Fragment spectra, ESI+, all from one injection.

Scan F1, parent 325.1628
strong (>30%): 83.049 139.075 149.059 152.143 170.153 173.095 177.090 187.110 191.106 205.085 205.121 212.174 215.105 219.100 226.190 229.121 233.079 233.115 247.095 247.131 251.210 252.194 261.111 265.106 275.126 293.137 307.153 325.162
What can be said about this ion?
Ion formula probably C17H25O6+. RT 6.3 min.
Annotated peaks: m/z 325.162 C17H25O6+ (precursor); m/z 307.153 C17H23O5+ (loss of H2O); m/z 293.137 C16H21O5+ (loss of CH4O); m/z 275.126 C16H19O4+ (loss of CH6O2); m/z 265.106 C14H17O5+ (loss of C3H8O); m/z 261.111 C15H17O4+ (loss of C2H8O2); m/z 247.131 C15H19O3+ (loss of C2H6O3); m/z 247.095 C14H15O4+ (loss of C3H10O2); m/z 233.115 C14H17O3+ (loss of C3H8O3); m/z 229.121 C15H17O2+ (loss of C2H8O4); m/z 219.100 C13H15O3+; m/z 215.105 C14H15O2+; m/z 205.121 C13H17O2+; m/z 205.085 C12H13O3+; m/z 191.106 C12H15O2+; m/z 187.110 C13H15O+; m/z 177.090 C11H13O2+; m/z 173.095 C12H13O+; m/z 149.059 C9H9O2+; m/z 139.075 C8H11O2+; m/z 83.049 C5H7O+

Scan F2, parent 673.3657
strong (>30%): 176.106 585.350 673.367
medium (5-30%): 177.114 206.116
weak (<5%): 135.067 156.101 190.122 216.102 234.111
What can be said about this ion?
Formula candidates: C36H53N2O10+, score 0.33. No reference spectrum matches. RT 6.6 min.

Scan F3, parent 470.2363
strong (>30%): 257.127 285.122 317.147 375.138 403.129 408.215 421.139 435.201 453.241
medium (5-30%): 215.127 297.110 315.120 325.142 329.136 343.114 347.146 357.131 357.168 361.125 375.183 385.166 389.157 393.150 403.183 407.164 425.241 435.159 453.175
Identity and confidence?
Ion formula C23H36NO9+; adduct and structure open. A better scan would help confirm this. RT 6.7 min.

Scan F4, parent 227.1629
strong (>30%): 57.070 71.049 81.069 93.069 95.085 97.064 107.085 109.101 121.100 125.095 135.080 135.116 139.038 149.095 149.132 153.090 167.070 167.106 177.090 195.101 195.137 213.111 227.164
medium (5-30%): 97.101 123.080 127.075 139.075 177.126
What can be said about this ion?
Likely formula C13H22O3 ([M+H]+, ion C13H23O3+). RT 6.8 min.
Annotated peaks: m/z 227.164 C13H23O3+ (precursor); m/z 195.137 C12H19O2+ (loss of CH4O); m/z 177.126 C12H17O+ (loss of CH6O2); m/z 167.106 C10H15O2+ (loss of C3H8O); m/z 153.090 C9H13O2+ (loss of C4H10O); m/z 149.132 C11H17+ (loss of C2H6O3); m/z 149.095 C10H13O+ (loss of C3H10O2); m/z 139.075 C8H11O2+ (loss of C5H12O); m/z 135.116 C10H15+ (loss of C3H8O3); m/z 127.075 C7H11O2+; m/z 125.095 C8H13O+; m/z 123.080 C8H11O+; m/z 121.100 C9H13+; m/z 109.101 C8H13+; m/z 107.085 C8H11+; m/z 97.101 C7H13+; m/z 97.064 C6H9O+; m/z 95.085 C7H11+; m/z 93.069 C7H9+; m/z 81.069 C6H9+; m/z 71.049 C4H7O+; m/z 57.070 C4H9+

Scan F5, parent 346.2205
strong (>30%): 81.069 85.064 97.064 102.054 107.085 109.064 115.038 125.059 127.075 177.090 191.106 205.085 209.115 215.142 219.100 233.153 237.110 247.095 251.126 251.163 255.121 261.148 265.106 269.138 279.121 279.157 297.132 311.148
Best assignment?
Ion formula C17H32NO6+; adduct and structure open. A better scan would help confirm this. RT 6.9 min.
Annotated peaks: m/z 279.157 C16H23O4+ (loss of CH9NO2); m/z 261.148 C16H21O3+ (loss of CH11NO3); m/z 251.163 C15H23O3+ (loss of C2H9NO3); m/z 251.126 C14H19O4+ (loss of C3H13NO2); m/z 233.153 C15H21O2+; m/z 215.142 C15H19O+; m/z 177.090 C11H13O2+; m/z 127.075 C7H11O2+; m/z 125.059 C7H9O2+; m/z 115.038 C5H7O3+; m/z 109.064 C7H9O+; m/z 107.085 C8H11+; m/z 97.064 C6H9O+; m/z 85.064 C5H9O+; m/z 81.069 C6H9+

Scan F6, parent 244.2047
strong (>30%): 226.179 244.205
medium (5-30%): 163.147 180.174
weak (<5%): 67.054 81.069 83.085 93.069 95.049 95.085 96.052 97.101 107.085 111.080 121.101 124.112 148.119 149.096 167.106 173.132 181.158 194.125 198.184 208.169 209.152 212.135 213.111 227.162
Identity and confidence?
By mass alone: 163.147 C12H19+, 121.101 C9H13+, 107.085 C8H11+, 97.101 C7H13+, 95.085 C7H11+, 83.085 C6H11+, 81.069 C6H9+. No confident formula. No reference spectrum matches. RT 6.9 min.

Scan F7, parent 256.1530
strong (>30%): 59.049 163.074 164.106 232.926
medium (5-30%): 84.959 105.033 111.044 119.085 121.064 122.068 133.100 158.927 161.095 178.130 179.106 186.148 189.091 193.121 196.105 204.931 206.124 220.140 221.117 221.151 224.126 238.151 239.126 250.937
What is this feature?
Ion formula probably C13H22NO4+. RT 7.0 min.
Annotated peaks: m/z 239.126 C13H19O4+ (loss of NH3); m/z 224.126 C12H18NO3+ (loss of CH4O); m/z 193.121 C12H17O2+ (loss of CH5NO2); m/z 189.091 C12H13O2+ (loss of CH9NO2); m/z 186.148 C10H20NO2+ (loss of C3H2O2); m/z 179.106 C11H15O2+ (loss of C2H7NO2); m/z 164.106 C10H14NO+ (loss of C3H8O3); m/z 163.074 C10H11O2+ (loss of C3H11NO2); m/z 161.095 C11H13O+ (loss of C2H9NO3); m/z 133.100 C10H13+; m/z 121.064 C8H9O+; m/z 119.085 C9H11+; m/z 111.044 C6H7O2+; m/z 105.033 C7H5O+; m/z 59.049 C3H7O+

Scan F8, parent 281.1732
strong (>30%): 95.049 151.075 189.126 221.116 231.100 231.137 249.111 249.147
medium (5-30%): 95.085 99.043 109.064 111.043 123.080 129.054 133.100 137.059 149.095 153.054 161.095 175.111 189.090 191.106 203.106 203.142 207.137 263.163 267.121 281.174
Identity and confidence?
Likely formula C16H24O4 ([M+H]+, ion C16H25O4+). RT 7.2 min.
Annotated peaks: m/z 281.174 C16H25O4+ (precursor); m/z 263.163 C16H23O3+ (loss of H2O); m/z 249.147 C15H21O3+ (loss of CH4O); m/z 231.137 C15H19O2+ (loss of CH6O2); m/z 221.116 C13H17O3+ (loss of C3H8O); m/z 207.137 C13H19O2+ (loss of C3H6O2); m/z 203.142 C14H19O+ (loss of C2H6O3); m/z 203.106 C13H15O2+ (loss of C3H10O2); m/z 191.106 C12H15O2+ (loss of C4H10O2); m/z 189.126 C13H17O+ (loss of C3H8O3); m/z 175.111 C12H15O+; m/z 161.095 C11H13O+; m/z 153.054 C8H9O3+; m/z 151.075 C9H11O2+; m/z 149.095 C10H13O+; m/z 137.059 C8H9O2+; m/z 133.100 C10H13+; m/z 129.054 C6H9O3+; m/z 123.080 C8H11O+; m/z 111.043 C6H7O2+; m/z 109.064 C7H9O+; m/z 99.043 C5H7O2+; m/z 95.085 C7H11+; m/z 95.049 C6H7O+

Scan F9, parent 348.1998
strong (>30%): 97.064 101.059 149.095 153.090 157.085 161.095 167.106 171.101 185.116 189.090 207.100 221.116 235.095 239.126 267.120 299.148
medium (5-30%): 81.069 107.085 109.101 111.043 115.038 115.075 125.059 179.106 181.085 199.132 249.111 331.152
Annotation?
Ion formula probably C17H32NO4S+. The selected precursor is its M+2 isotope peak. RT 7.4 min.

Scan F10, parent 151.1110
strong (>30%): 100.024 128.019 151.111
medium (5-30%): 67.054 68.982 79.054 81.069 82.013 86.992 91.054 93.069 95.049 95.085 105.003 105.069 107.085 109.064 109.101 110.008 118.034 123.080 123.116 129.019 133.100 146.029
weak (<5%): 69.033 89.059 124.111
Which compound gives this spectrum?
Ion formula C10H15O+; adduct and structure open. Some main peaks are unassigned, so the spectrum may be mixed. RT 7.4 min.

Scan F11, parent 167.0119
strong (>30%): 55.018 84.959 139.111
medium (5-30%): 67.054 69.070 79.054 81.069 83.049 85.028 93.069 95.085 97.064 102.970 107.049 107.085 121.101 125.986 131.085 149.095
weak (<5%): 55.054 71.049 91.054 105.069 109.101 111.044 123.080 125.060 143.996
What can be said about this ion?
Probably not a sample metabolite as such: calcium adduct ion, CaC5H7N2O2+. A better scan would help confirm this. RT 7.5 min.

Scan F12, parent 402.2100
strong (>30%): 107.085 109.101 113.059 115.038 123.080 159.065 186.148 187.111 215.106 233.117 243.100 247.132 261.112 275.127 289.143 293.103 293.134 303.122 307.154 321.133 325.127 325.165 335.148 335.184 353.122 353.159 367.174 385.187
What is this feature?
Ion formula C19H32NO8+; adduct and structure open. RT 7.5 min.
Annotated peaks: m/z 367.174 C19H27O7+ (loss of H2O + NH3); m/z 325.127 C16H21O7+ (loss of C3H11NO); m/z 275.127 C16H19O4+; m/z 215.106 C14H15O2+; m/z 187.111 C13H15O+; m/z 186.148 C10H20NO2+; m/z 159.065 C7H11O4+; m/z 123.080 C8H11O+; m/z 115.038 C5H7O3+; m/z 113.059 C6H9O2+; m/z 109.101 C8H13+; m/z 107.085 C8H11+

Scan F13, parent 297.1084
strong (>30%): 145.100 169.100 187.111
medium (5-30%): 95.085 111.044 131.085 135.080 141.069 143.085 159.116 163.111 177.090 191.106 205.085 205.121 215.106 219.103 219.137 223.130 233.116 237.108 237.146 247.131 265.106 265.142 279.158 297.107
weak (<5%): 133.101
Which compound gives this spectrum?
Ion formula C13H22KO5+; adduct and structure open. Another ion of the same compound would help confirm this. RT 7.5 min.

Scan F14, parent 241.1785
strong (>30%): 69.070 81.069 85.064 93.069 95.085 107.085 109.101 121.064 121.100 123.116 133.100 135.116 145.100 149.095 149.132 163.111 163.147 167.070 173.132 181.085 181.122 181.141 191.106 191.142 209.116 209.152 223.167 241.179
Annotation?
Likely formula C14H24O3 ([M+H]+, ion C14H25O3+). RT 7.6 min.
Annotated peaks: m/z 241.179 C14H25O3+ (precursor); m/z 223.167 C14H23O2+ (loss of H2O); m/z 209.152 C13H21O2+ (loss of CH4O); m/z 191.142 C13H19O+ (loss of CH6O2); m/z 181.122 C11H17O2+ (loss of C3H8O); m/z 173.132 C13H17+ (loss of CH8O3); m/z 163.147 C12H19+ (loss of C2H6O3); m/z 163.111 C11H15O+ (loss of C3H10O2); m/z 149.132 C11H17+ (loss of C3H8O3); m/z 145.100 C11H13+ (loss of C3H12O3); m/z 135.116 C10H15+; m/z 123.116 C9H15+; m/z 121.100 C9H13+; m/z 121.064 C8H9O+; m/z 109.101 C8H13+; m/z 107.085 C8H11+; m/z 95.085 C7H11+; m/z 93.069 C7H9+; m/z 85.064 C5H9O+; m/z 81.069 C6H9+; m/z 69.070 C5H9+

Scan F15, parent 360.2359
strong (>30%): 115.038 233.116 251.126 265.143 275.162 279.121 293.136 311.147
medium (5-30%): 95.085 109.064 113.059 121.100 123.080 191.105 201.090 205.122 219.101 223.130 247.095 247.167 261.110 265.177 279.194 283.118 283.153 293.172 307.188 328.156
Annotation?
Likely formula C18H30O6 ([M+NH4]+, ion C18H34NO6+). A better scan would help confirm this. RT 7.7 min.
Annotated peaks: m/z 307.188 C18H27O4+ (loss of 2 H2O + NH3); m/z 293.172 C17H25O4+ (loss of CH9NO2); m/z 283.153 C15H23O5+ (loss of C3H11NO); m/z 279.194 C17H27O3+ (loss of CH7NO3); m/z 275.162 C17H23O3+ (loss of CH11NO3); m/z 247.167 C16H23O2+; m/z 191.105 C12H15O2+; m/z 123.080 C8H11O+; m/z 121.100 C9H13+; m/z 115.038 C5H7O3+; m/z 113.059 C6H9O2+; m/z 109.064 C7H9O+; m/z 95.085 C7H11+

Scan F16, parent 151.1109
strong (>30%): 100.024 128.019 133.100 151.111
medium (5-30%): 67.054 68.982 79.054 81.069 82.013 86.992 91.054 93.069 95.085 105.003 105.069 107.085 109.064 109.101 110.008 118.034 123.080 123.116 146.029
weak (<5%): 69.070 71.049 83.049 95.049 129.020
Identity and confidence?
Ion formula C10H15O+; adduct and structure open. Some main peaks are unassigned, so the spectrum may be mixed. RT 7.8 min.

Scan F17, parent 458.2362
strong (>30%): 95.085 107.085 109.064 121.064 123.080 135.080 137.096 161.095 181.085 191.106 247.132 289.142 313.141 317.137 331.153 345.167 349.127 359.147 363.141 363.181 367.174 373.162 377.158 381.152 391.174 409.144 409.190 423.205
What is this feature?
Ion formula C22H36NO9+; adduct and structure open. Another ion of the same compound would help confirm this. RT 7.9 min.
Annotated peaks: m/z 391.174 C21H27O7+ (loss of CH9NO2); m/z 381.152 C19H25O8+ (loss of C3H11NO); m/z 377.158 C20H25O7+ (loss of C2H11NO2); m/z 373.162 C21H25O6+ (loss of CH11NO3); m/z 367.174 C19H27O7+ (loss of C3H9NO2); m/z 363.141 C19H23O7+ (loss of C3H13NO2); m/z 359.147 C20H23O6+ (loss of C2H13NO3); m/z 345.167 C20H25O5+; m/z 331.153 C19H23O5+; m/z 313.141 C19H21O4+; m/z 247.132 C15H19O3+; m/z 191.106 C12H15O2+; m/z 181.085 C10H13O3+; m/z 161.095 C11H13O+; m/z 137.096 C9H13O+; m/z 135.080 C9H11O+; m/z 123.080 C8H11O+; m/z 121.064 C8H9O+; m/z 109.064 C7H9O+; m/z 107.085 C8H11+; m/z 95.085 C7H11+

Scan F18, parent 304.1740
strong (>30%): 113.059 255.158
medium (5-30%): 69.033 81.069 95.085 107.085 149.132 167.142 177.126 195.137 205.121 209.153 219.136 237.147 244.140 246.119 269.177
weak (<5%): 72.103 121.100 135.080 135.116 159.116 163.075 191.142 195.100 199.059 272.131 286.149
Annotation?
Ion formula probably C14H26NO6+. A better scan would help confirm this. RT 8.0 min.
Annotated peaks: m/z 209.153 C13H21O2+ (loss of CH5NO4); m/z 205.121 C13H17O2+ (loss of CH9NO4); m/z 195.137 C12H19O2+; m/z 195.100 C11H15O3+; m/z 177.126 C12H17O+; m/z 167.142 C11H19O+; m/z 163.075 C10H11O2+; m/z 149.132 C11H17+; m/z 135.080 C9H11O+; m/z 121.100 C9H13+; m/z 113.059 C6H9O2+; m/z 107.085 C8H11+; m/z 95.085 C7H11+; m/z 81.069 C6H9+; m/z 69.033 C4H5O+

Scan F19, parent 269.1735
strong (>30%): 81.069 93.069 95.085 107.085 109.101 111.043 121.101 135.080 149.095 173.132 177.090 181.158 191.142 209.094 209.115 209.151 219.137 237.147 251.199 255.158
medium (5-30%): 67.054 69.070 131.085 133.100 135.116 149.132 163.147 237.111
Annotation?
Ion formula C15H25O4+; adduct and structure open. RT 8.1 min.
Annotated peaks: m/z 255.158 C14H23O4+ (loss of CH2); m/z 237.147 C14H21O3+ (loss of CH4O); m/z 219.137 C14H19O2+ (loss of CH6O2); m/z 209.115 C12H17O3+ (loss of C3H8O); m/z 191.142 C13H19O+ (loss of C2H6O3); m/z 181.158 C12H21O+ (loss of C3H4O3); m/z 173.132 C13H17+ (loss of C2H8O4); m/z 163.147 C12H19+; m/z 149.132 C11H17+; m/z 149.095 C10H13O+; m/z 135.116 C10H15+; m/z 135.080 C9H11O+; m/z 133.100 C10H13+; m/z 131.085 C10H11+; m/z 121.101 C9H13+; m/z 111.043 C6H7O2+; m/z 109.101 C8H13+; m/z 107.085 C8H11+; m/z 95.085 C7H11+; m/z 93.069 C7H9+; m/z 81.069 C6H9+; m/z 69.070 C5H9+; m/z 67.054 C5H7+

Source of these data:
Source given for the study: environmental samples
Study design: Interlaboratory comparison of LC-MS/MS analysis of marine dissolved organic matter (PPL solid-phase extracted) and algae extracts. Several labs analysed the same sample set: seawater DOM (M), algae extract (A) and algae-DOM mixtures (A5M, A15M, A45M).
Sample: extract: PPL solid-phase extraction; method: laboratory 30; material: algae extract 15% in marine DOM
Project: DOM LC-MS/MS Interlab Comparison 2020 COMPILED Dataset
